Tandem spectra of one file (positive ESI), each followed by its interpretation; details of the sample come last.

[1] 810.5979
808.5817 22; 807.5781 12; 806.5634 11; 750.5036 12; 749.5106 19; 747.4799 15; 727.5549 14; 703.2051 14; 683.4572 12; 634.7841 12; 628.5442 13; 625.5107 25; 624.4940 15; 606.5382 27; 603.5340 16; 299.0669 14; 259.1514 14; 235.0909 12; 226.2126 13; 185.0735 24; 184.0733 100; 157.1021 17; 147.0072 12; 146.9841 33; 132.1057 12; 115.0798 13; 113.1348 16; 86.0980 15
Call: Probably PC 38:4, C46H84NO8P, as [M+H]+. (p = 0.74). Retention 705 s.
Peaks: m/z 146.9841 C4H4O4P+ | m/z 157.1021 C12H13+ | m/z 184.0733 C5H15NO4P+ | m/z 299.0669 C13H16O6P+ | m/z 603.5340 C39H71O4+ | m/z 624.4940 C33H71NO7P+ (loss of C13H14O)

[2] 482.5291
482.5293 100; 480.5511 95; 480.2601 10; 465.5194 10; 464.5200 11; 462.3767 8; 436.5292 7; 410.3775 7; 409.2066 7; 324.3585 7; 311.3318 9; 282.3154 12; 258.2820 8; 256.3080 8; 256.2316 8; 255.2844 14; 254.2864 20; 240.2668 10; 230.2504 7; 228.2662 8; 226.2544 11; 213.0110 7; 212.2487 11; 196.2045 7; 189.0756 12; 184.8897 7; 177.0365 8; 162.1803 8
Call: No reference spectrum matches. No confident formula. Mass differences fit H2O to 464.5200. Retention 723 s.

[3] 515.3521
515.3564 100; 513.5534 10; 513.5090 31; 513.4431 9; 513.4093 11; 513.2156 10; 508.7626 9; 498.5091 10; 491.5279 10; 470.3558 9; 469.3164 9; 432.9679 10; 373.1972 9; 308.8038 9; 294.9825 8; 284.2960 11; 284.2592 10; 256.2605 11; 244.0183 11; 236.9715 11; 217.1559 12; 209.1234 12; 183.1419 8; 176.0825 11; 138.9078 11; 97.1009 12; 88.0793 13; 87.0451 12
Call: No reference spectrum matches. No confident formula. Low-mass fragments fit 97.1009 C7H13+, 87.0451 C4H7O2+. Retention 750 s.

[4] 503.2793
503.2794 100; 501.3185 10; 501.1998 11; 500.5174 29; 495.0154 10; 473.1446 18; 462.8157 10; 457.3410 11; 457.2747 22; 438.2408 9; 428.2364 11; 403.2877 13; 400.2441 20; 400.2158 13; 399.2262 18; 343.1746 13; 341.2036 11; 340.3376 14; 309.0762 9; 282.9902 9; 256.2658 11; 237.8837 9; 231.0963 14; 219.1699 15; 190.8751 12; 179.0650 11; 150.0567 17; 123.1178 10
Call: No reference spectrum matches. No confident formula. Mass differences fit CH2O2 to 457.2747. Low-mass fragments fit 123.1178 C9H15+. Retention 771 s.

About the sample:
Organism listed for the study: Homo sapiens
Acquired on: maXis
Study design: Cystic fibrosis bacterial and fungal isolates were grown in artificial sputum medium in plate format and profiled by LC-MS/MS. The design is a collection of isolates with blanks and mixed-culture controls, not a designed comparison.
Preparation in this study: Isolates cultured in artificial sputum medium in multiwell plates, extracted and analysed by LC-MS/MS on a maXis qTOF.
Medium: artificial sputum medium
Material: culture
Study: CF Strains ASM Media
